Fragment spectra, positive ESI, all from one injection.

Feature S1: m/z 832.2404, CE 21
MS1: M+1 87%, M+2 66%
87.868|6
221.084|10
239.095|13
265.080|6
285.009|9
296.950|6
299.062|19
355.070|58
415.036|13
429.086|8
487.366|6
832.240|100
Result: Likely siloxane background ion. Elutes at 1491 s.

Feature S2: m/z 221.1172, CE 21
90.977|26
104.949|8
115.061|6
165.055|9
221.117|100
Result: The ion is C13H17O3+. Possibly formed in the source. The spectrum may be mixed. Elutes at 1492 s.

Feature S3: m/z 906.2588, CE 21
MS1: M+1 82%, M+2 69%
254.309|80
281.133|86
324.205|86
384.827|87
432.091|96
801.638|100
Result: Likely siloxane background ion. A better scan would help confirm this. Elutes at 1492 s.

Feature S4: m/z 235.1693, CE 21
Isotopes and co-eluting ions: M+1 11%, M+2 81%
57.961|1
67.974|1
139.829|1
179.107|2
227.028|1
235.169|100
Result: Tentative composition C15H23O2+. Elutes at 1492 s.

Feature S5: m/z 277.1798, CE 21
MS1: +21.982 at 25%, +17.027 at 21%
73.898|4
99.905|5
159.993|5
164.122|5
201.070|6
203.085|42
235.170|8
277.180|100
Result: Tentative composition C17H25O3+. A better scan would help confirm this. Elutes at 1493 s.

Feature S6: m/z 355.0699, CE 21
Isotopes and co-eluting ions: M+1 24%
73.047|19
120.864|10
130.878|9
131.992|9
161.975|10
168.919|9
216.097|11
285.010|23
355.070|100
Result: Likely siloxane background ion. A better scan would help confirm this. Elutes at 1493 s.

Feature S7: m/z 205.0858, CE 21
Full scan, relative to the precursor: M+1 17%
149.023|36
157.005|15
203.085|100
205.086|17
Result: Tentative composition C12H13O3+. Elutes at 1493 s.

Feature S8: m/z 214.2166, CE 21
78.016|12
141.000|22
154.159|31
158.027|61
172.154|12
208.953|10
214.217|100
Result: Tentative composition C13H28NO+. The spectrum may be mixed. Elutes at 1493 s.

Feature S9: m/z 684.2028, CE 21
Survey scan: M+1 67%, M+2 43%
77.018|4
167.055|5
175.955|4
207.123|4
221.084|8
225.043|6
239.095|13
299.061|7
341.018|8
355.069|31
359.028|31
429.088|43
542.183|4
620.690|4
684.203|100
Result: Likely siloxane background ion. Elutes at 1493 s.

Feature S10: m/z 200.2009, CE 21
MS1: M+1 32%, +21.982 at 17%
128.993|3
140.143|31 "C9H18N+ (C3H8O lost)"
173.112|2
184.934|3
200.201|100 "C12H26NO+ precursor"
Result: Ion C12H26NO+, likely [M+H]+ of C12H25NO; structure open. Elutes at 1494 s.

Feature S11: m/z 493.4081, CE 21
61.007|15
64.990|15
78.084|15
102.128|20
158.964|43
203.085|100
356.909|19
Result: Tentative composition C30H54NO4+. The selected precursor is its M+1 isotope peak. The spectrum may be mixed. Elutes at 1494 s.

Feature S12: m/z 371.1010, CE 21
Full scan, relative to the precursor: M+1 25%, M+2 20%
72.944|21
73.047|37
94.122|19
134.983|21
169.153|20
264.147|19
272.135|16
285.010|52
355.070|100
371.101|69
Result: Likely siloxane background ion. A better scan would help confirm this. Elutes at 1494 s.

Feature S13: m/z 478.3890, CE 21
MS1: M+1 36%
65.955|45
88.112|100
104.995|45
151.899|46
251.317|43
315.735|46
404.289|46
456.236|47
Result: Tentative composition C29H52NO4+. Much of the strong signal is not assigned to this ion. Elutes at 1494 s.

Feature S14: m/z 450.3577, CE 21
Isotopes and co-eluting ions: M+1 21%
60.081|100 "C3H10N+"
141.040|24
256.894|24
314.859|23
338.398|29
Result: Tentative composition C27H48NO4+. Elutes at 1494 s.

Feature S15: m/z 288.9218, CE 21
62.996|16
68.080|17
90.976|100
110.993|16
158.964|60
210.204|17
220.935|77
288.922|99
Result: Likely inorganic or metal-containing ion. A better scan would help confirm this. Elutes at 1495 s.

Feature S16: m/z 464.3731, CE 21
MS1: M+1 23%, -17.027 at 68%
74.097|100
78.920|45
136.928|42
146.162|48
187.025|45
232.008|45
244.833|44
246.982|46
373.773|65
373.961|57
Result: Tentative composition C28H50NO4+. A better scan would help confirm this. Much of the strong signal is not assigned to this ion. Elutes at 1495 s.

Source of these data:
Organism: Homo sapiens; human cytomegalovirus
Mass spectrometer: Thermo Orbitrap Exploris 240
Study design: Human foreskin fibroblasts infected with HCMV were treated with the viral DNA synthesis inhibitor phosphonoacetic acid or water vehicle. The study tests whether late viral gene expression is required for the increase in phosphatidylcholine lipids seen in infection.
Sample metadata: strain: primary human foreskin fibroblasts (HFF); time: 72 hours post infection; treatment: HCMV infection with phosphonoacetic acid; method: positive mode, reversed phase C18; material: cultured primary fibroblast cells; dose: 100 ug/mL
Data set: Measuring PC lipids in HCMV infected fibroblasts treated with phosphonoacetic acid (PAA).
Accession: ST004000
